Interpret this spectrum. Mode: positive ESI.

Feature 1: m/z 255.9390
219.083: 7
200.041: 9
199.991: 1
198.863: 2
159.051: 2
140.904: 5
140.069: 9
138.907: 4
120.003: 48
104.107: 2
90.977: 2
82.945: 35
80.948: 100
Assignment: Likely inorganic or metal-containing ion. A better scan would help confirm this. Estimated probability 0.78. Observed at 0.2 min.

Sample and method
Organism or sample type: Homo sapiens
Acquired on: Q Exactive
Study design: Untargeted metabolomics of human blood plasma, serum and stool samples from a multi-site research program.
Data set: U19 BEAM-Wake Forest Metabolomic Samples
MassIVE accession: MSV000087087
